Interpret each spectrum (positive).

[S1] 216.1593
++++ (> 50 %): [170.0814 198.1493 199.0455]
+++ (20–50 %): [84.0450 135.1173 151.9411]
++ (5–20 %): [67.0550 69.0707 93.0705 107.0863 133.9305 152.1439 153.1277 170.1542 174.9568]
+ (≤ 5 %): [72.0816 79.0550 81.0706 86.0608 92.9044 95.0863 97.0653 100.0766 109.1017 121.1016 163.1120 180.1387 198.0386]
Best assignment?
Neutral losses: H2O to 198.1493, CH2O2 + H2O to 152.1439. Peaks explained: 198.1493 C11H20NO2+, 135.1173 C10H15+, 84.0450 C4H6NO+. Ion C11H22NO3+, likely [M+H]+ of C11H21NO3; structure open. Some main peaks are unassigned, so the spectrum may be mixed. It comes off at 2.5 min.

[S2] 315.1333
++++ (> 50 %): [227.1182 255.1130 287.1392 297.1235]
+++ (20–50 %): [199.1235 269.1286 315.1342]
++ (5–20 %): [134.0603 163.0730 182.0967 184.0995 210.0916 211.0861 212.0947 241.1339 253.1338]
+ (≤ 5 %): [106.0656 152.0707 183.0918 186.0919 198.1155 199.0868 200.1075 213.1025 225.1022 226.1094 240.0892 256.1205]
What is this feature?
Neutral losses: H2O to 297.1235, CO to 287.1392, CH2O2 to 269.1286, C2H4O2 to 255.1130. [M+H]+ of C17H18N2O4; a weak lead is C=CC1=C(C)C(=O)NC1=Cc1[nH]c(C=O)c(CCC(=O)O)c1C or something close to it. It comes off at 2.5 min.
Ranked candidates for C17H18N2O4 [M+H]+: C=CC1=C(C)C(=O)NC1=Cc1[nH]c(C=O)c(CCC(=O)O)c1C, p=0.41 | C=CC1=C(C)C(=Cc2[nH]c(C=O)c(CCC(=O)O)c2C)NC1=O, p=0.23 | something else, p=0.36

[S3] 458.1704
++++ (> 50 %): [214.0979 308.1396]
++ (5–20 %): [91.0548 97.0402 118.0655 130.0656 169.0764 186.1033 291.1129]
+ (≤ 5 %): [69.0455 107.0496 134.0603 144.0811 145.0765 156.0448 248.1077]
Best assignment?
Tentative composition C26H24N3O5+. It comes off at 2.5 min.

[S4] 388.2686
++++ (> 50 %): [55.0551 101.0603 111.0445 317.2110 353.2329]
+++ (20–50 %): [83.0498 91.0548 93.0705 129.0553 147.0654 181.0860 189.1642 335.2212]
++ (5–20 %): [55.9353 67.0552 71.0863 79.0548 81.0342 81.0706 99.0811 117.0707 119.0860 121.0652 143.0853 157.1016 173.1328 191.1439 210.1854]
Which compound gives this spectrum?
Neutral losses: H2O + NH3 to 353.2329. Tentatively 6-keto-PGF1a, CCCCCC(O)C=CC1C(O)CC(O)C1CC(=O)CCCCC(=O)O (C20H34O6, [M+NH4]+). It comes off at 2.5 min.
Ranked candidates for C20H34O6 [M+NH4]+: 6-keto-PGF1a, CCCCCC(O)C=CC1C(O)CC(O)C1CC(=O)CCCCC(=O)O, p=0.61 | CCCCCC(O)C=CC1C(O)CC2OC(C(O)CCCC(=O)O)CC21, p=0.05 | CCCCCC=CCC(O)C=CC(O)C1CC(O)C(CCCC(=O)O)O1, p=0.04 | something else, p=0.30

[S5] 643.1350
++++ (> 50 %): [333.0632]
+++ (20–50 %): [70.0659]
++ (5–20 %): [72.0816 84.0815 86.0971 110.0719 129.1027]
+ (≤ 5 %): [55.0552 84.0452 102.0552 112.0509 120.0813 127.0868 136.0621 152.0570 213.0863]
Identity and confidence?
Small ions: 129.1027 C6H13N2O+, 86.0971 C5H12N+, 84.0815 C5H10N+, 72.0816 C4H10N+, 70.0659 C4H8N+. Often a marker: 84.0815 (lysine or pipecolate immonium), 70.0659 (proline immonium); isomers are possible. Formula: undetermined. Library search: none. It comes off at 2.5 min.

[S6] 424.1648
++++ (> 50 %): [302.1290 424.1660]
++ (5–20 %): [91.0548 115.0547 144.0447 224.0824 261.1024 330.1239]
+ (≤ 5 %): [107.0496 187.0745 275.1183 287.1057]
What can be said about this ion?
Fragment formulas: 330.1239 C20H16N3O2+, 302.1290 C19H16N3O+, 261.1024 C17H13N2O+, 91.0548 C7H7+. Likely coelenterazine, Oc1ccc(Cc2nc3c(Cc4ccccc4)nc(-c4ccc(O)cc4)cn3c2O)cc1 (C26H21N3O3, [M+H]+). It comes off at 2.5 min.
Ranked candidates for C26H21N3O3 [M+H]+: coelenterazine, Oc1ccc(Cc2nc3c(Cc4ccccc4)nc(-c4ccc(O)cc4)cn3c2O)cc1, p=0.80 | something else, p=0.20

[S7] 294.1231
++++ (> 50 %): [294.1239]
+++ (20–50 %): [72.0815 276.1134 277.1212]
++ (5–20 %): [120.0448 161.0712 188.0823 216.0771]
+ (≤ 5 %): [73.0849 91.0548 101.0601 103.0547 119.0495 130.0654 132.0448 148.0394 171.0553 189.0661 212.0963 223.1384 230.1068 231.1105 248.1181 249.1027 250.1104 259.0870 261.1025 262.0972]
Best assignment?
Neutral losses: H2O to 276.1134, C6H6 to 216.0771. Fragments: 276.1134 C17H14N3O+, 216.0771 C11H10N3O2+, 188.0823 C10H10N3O+, 161.0712 C9H9N2O+, 120.0448 C7H6NO+, 91.0548 C7H7+. Tentatively 4-(6-benzyl-4-hydroxy-5-iminopyrazin-2-yl)phenol, N=c1c(Cc2ccccc2)nc(-c2ccc(O)cc2)cn1O (C17H15N3O2, [M+H]+). It comes off at 2.5 min.
Ranked candidates for C17H15N3O2 [M+H]+: 4-(6-benzyl-4-hydroxy-5-iminopyrazin-2-yl)phenol, N=c1c(Cc2ccccc2)nc(-c2ccc(O)cc2)cn1O, p=0.55 | N=c1c(Cc2ccccc2)nc(-c2cccc(O)c2)cn1O (in silico), p=0.03 | something else, p=0.42

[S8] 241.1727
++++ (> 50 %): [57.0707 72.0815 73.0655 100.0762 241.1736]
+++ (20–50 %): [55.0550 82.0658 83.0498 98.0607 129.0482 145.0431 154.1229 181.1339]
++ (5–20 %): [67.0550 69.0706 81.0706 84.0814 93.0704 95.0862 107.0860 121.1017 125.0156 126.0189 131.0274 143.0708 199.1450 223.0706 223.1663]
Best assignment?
Small ions: 82.0658 C5H8N+, 81.0706 C6H9+, 72.0815 C4H10N+, 57.0707 C4H9+, 55.0550 C4H7+. Formula: undetermined. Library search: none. It comes off at 2.6 min.

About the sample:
Organism or sample type: Mus musculus
Acquired on: Q Exactive Plus
Study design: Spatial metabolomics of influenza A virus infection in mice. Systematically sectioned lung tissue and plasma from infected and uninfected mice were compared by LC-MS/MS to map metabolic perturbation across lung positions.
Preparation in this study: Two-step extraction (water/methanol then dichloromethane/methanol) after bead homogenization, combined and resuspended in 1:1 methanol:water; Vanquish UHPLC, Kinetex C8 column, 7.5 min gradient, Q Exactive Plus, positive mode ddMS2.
Health: healthy
Extract: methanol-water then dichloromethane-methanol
Material: lung tissue
Latitude and longitude as deposited: 35.19 N, 97.44 W
Method: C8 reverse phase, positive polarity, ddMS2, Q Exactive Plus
Treatment: uninfected control
Dataset: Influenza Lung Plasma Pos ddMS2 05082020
